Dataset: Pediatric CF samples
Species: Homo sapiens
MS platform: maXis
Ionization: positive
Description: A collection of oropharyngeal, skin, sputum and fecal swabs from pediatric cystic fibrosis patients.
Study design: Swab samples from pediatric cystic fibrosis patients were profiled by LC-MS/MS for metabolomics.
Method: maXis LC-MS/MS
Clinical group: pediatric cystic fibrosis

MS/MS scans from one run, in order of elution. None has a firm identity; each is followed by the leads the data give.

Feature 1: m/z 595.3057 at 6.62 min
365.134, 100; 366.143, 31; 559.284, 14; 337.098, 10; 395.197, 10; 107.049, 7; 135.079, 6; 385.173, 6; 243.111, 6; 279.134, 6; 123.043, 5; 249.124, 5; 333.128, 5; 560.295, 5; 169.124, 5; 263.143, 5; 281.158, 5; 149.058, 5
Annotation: Mass differences fit 2 H2O to 559.284. Small ions: 107.049 C7H7O+.

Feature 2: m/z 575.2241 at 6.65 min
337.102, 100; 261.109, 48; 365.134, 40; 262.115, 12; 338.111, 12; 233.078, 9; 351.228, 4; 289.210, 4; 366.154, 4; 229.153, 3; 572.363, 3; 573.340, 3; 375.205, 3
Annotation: Ion C31H36NaO9+, likely [M+Na]+ of C31H36O9; structure open.
Assigned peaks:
- 233.078: C11H14NaO4+
- 261.109: C13H18NaO4+
- 337.102: C18H18NaO5+
- 338.111: C18H19NaO5+•
- 365.134: C20H22NaO5+

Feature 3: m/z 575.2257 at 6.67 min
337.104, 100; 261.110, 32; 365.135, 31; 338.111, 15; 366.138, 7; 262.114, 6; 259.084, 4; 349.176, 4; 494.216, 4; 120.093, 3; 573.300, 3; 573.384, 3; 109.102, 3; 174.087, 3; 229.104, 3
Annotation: Ion C31H36NaO9+, likely [M+Na]+ of C31H36O9; structure open. A better scan would help confirm this.
Assigned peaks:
- 261.110: C13H18NaO4+
- 337.104: C18H18NaO5+
- 338.111: C18H19NaO5+•
- 365.135: C20H22NaO5+

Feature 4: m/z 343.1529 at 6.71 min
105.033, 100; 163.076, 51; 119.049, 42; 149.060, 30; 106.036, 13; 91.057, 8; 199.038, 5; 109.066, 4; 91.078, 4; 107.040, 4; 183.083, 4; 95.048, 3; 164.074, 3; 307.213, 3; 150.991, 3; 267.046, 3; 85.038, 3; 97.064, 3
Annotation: Likely Di(propylene glycol) dibenzoate, CC(COCC(C)OC(=O)c1ccccc1)OC(=O)c1ccccc1 or a close isomer (C20H22O5, [M+H]+).
Ranked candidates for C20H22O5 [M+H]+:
- Di(propylene glycol) dibenzoate, CC(COCC(C)OC(=O)c1ccccc1)OC(=O)c1ccccc1 (0.45)
- 2-(2-benzoyloxypropoxy)propyl benzoate, CC(COC(=O)c1ccccc1)OCC(C)OC(=O)c1ccccc1 (0.10)
- 3-(3-benzoyloxypropoxy)propyl benzoate, O=C(OCCCOCCCOC(=O)c1ccccc1)c1ccccc1 (0.08)
- 2-(1-benzoyloxypropan-2-yloxy)propyl benzoate, CC(COC(=O)c1ccccc1)OC(C)COC(=O)c1ccccc1 (0.03)
- none of these (0.34)
Assigned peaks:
- 105.033: C7H5O+
- 119.049: C8H7O+
- 149.060: C9H9O2+ (loss of C11H14O3)
- 163.076: C10H11O2+ (loss of C10H12O3)
- 199.038: C12H7O3+ (loss of C8H16O2)

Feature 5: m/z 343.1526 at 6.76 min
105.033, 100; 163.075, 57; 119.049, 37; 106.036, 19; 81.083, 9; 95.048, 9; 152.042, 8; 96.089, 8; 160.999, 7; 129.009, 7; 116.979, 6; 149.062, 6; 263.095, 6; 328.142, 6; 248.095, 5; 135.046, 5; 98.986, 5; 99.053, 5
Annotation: Tentatively Di(propylene glycol) dibenzoate, CC(COCC(C)OC(=O)c1ccccc1)OC(=O)c1ccccc1 or a related isomer (C20H22O5, [M+H]+). A better scan would help confirm this.
Ranked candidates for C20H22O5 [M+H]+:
- Di(propylene glycol) dibenzoate, CC(COCC(C)OC(=O)c1ccccc1)OC(=O)c1ccccc1 (0.28)
- 2-(2-benzoyloxypropoxy)propyl benzoate, CC(COC(=O)c1ccccc1)OCC(C)OC(=O)c1ccccc1 (0.07)
- 2-(1-benzoyloxypropan-2-yloxy)propyl benzoate, CC(COC(=O)c1ccccc1)OC(C)COC(=O)c1ccccc1 (0.03)
- 3-(2-benzoyloxypropoxy)propyl benzoate, CC(COCCCOC(=O)c1ccccc1)OC(=O)c1ccccc1 (0.03)
- none of these (0.59)
Assigned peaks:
- 105.033: C7H5O+
- 119.049: C8H7O+
- 163.075: C10H11O2+ (loss of C10H12O3)

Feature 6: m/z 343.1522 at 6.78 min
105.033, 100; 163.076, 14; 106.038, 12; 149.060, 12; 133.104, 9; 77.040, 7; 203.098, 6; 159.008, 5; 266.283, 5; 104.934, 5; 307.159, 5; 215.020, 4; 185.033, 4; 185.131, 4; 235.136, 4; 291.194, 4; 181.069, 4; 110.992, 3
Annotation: Tentatively Di(propylene glycol) dibenzoate, CC(COCC(C)OC(=O)c1ccccc1)OC(=O)c1ccccc1 or a related isomer (C20H22O5, [M+H]+).
Ranked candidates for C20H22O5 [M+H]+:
- Di(propylene glycol) dibenzoate, CC(COCC(C)OC(=O)c1ccccc1)OC(=O)c1ccccc1 (0.38)
- 2-(2-benzoyloxypropoxy)propyl benzoate, CC(COC(=O)c1ccccc1)OCC(C)OC(=O)c1ccccc1 (0.11)
- 3-(3-benzoyloxypropoxy)propyl benzoate, O=C(OCCCOCCCOC(=O)c1ccccc1)c1ccccc1 (0.07)
- none of these (0.44)
Assigned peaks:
- 105.033: C7H5O+
- 149.060: C9H9O2+ (loss of C11H14O3)
- 185.131: C14H17+ (loss of C6H6O5)

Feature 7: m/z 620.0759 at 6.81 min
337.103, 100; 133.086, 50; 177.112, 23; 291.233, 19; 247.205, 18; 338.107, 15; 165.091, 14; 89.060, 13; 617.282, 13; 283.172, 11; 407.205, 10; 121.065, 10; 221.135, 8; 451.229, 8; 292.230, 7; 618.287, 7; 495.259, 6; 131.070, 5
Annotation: Small ions: 165.091 C10H13O2+, 133.086 C6H13O3+, 131.070 C6H11O3+, 121.065 C8H9O+, 89.060 C4H9O2+. Often a marker: 133.086 (polyethylene glycol unit); isomers are possible.

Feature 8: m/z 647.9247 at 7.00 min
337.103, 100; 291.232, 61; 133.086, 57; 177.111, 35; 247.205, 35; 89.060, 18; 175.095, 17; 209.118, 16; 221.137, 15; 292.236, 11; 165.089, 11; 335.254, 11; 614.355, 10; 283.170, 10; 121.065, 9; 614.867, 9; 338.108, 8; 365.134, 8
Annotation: Small ions: 121.065 C8H9O+, 89.060 C4H9O2+. Often a marker: 89.060 (polyethylene glycol unit); isomers are possible.

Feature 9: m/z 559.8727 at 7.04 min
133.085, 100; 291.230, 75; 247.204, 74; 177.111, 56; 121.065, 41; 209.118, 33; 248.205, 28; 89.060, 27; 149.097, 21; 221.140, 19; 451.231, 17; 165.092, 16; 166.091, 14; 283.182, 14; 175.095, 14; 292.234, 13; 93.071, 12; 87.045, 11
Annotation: Small ions: 121.065 C8H9O+, 89.060 C4H9O2+. Often a marker: 89.060 (polyethylene glycol unit); isomers are possible.

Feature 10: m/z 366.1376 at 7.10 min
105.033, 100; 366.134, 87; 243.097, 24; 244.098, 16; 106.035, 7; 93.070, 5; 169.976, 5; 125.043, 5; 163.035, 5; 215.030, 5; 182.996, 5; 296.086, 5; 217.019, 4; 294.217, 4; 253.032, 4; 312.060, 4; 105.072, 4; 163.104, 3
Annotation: Best ion formula, uncertain: C14H24NO10+. Possibly formed in the source.
Assigned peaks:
- 93.070: C7H9+
- 105.033: C7H5O+
- 125.043: C3H9O5+
- 217.019: C4H9O10+ (loss of C10H15N)
- 366.134: C14H24NO10+ precursor

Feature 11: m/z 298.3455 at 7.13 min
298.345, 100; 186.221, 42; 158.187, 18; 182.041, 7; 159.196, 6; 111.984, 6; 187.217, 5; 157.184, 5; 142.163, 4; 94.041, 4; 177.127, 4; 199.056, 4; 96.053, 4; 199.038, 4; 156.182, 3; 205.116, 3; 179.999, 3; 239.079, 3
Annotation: Ion formula C20H44N+; adduct and structure open.

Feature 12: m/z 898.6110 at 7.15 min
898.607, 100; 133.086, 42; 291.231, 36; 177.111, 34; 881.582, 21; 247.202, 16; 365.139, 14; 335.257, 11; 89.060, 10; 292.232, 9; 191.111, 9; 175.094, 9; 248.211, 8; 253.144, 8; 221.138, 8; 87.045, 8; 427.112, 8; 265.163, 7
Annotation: Mass differences fit NH3 to 881.582.

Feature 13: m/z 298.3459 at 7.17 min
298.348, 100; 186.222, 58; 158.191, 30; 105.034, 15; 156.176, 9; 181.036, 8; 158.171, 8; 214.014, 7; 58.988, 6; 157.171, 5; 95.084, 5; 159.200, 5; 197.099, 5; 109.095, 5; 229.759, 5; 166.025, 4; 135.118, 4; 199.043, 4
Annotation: Ion formula C20H44N+; adduct and structure open.

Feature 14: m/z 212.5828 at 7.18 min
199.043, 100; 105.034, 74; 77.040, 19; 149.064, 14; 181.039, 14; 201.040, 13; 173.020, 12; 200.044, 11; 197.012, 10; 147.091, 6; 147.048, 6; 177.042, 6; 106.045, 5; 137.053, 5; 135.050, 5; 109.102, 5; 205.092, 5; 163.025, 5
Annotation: No confident match or formula.

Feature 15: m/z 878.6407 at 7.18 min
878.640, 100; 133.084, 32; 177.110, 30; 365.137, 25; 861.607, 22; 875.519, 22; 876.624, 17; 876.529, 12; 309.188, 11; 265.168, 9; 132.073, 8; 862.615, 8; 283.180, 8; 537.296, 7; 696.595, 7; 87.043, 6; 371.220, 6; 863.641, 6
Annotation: Best ion formula, uncertain: C43H92NO16+. A better scan would help confirm this.

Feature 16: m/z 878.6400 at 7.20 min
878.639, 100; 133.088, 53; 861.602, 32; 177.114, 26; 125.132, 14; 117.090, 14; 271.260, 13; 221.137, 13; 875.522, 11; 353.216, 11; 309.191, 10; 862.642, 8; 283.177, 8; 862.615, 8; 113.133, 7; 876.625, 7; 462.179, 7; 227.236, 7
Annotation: Best ion formula, uncertain: C43H92NO16+.
Assigned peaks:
- 113.133: C8H17+
- 117.090: C6H13O2+
- 125.132: C9H17+
- 177.114: C11H15NO+•
- 221.137: C10H21O5+
- 227.236: C15H31O+
- 283.177: C15H25NO4+•
- 309.191: C14H29O7+
- 353.216: C16H33O8+
- 462.179: C16H32NO14+
- 878.639: C43H92NO16+ precursor

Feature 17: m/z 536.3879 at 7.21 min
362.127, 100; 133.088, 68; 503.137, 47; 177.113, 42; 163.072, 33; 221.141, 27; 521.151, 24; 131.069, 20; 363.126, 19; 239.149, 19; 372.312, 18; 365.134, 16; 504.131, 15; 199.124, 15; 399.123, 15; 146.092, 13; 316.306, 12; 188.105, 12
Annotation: Small ions: 146.092 C5H12N3O2+.

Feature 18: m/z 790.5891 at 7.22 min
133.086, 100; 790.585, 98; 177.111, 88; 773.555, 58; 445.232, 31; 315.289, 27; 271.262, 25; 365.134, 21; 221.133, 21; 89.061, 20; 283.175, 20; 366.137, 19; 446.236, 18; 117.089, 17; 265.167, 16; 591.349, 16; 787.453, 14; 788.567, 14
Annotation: Best ion formula, uncertain: C39H84NO14+.
Ranked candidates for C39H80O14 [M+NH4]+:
- CCCCCCCCCCCCCOCCOCCOCCOCCOCCOCCOCCOCCOCCOCCOCCOCCOCCO (0.20)
- CC(C)CCCCCCCCCCOCCOCCOCCOCCOCCOCCOCCOCCOCCOCCOCCOCCOCCO (0.04)
- none of these (0.76)
Assigned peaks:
- 133.086: C6H13O3+
- 177.111: C8H17O4+
- 221.133: C17H17+
- 265.167: C15H23NO3+•
- 271.262: C17H35O2+
- 283.175: C12H27O7+
- 315.289: C19H39O3+
- 366.137: C14H24NO10+
- 790.585: C39H84NO14+ precursor

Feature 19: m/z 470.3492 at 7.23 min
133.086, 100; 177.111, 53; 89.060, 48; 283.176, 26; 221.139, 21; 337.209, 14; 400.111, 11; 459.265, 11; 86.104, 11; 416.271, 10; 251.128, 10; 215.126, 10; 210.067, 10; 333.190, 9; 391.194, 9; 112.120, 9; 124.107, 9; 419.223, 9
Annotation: Small ions: 133.086 C6H13O3+. Often a marker: 133.086 (polyethylene glycol unit); isomers are possible.

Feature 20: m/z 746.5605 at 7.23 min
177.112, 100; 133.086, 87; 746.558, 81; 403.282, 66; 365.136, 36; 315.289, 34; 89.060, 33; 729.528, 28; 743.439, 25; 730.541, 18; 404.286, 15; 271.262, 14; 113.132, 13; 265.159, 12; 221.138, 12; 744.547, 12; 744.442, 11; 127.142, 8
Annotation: Ion C37H80NO13+, likely [M+NH4]+ of C37H76O13; structure open. A better scan would help confirm this.
Ranked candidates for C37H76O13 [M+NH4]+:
- CCCCCCCCCCCCCOCCOCCOCCOCCOCCOCCOCCOCCOCCOCCOCCOCCO (0.15)
- none of these (0.85)
Assigned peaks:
- 89.060: C4H9O2+
- 113.132: C8H17+
- 133.086: C6H13O3+
- 177.112: C8H17O4+
- 221.138: C10H21O5+
- 265.159: C19H21O+
- 271.262: C17H35O2+
- 315.289: C19H39O3+
- 403.282: C25H39O4+
- 746.558: C37H80NO13+ precursor

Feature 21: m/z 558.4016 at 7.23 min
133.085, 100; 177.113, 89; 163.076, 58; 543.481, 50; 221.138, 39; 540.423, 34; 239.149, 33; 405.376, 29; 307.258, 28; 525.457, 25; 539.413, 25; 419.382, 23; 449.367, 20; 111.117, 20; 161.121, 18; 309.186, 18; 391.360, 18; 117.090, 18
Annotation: Small ions: 111.117 C8H15+.

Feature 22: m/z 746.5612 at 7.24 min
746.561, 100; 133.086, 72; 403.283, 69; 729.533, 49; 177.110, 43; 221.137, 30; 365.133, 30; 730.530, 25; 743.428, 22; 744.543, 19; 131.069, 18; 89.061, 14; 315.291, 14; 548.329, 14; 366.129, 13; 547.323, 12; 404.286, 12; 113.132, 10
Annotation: Best ion formula, uncertain: C37H80NO13+. Likely class: Organooxygen compounds. A better scan would help confirm this.
Assigned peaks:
- 113.132: C8H17+
- 131.069: C6H11O3+
- 133.086: C6H13O3+
- 221.137: C10H21O5+
- 315.291: C22H37N+•
- 403.283: C25H39O4+
- 548.329: C23H50NO13+ (loss of C14H30)
- 729.533: C37H77O13+ (loss of NH3)
- 730.530: C36H76NO13+ (loss of CH4)
- 746.561: C37H80NO13+ precursor

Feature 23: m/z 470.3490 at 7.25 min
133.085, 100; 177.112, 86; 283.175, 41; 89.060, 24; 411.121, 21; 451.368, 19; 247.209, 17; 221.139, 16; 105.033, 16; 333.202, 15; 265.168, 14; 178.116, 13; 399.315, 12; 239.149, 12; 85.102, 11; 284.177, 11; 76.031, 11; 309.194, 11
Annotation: Small ions: 89.060 C4H9O2+. Often a marker: 89.060 (polyethylene glycol unit); isomers are possible.

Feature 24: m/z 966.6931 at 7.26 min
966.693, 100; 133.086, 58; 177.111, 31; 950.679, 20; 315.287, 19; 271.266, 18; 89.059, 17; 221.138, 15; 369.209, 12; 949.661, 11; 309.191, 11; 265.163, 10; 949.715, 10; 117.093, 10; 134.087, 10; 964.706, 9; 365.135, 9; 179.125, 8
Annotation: Small ions: 133.086 C6H13O3+, 89.059 C4H9O2+. Often a marker: 133.086 (polyethylene glycol unit), 89.059 (polyethylene glycol unit); isomers are possible.

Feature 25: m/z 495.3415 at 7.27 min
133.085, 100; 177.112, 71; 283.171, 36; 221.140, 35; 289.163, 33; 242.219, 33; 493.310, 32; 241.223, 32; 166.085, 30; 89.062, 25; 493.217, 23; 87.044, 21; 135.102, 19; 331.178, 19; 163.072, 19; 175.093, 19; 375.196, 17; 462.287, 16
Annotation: Small ions: 135.102 C6H15O3+, 87.044 C4H7O2+.
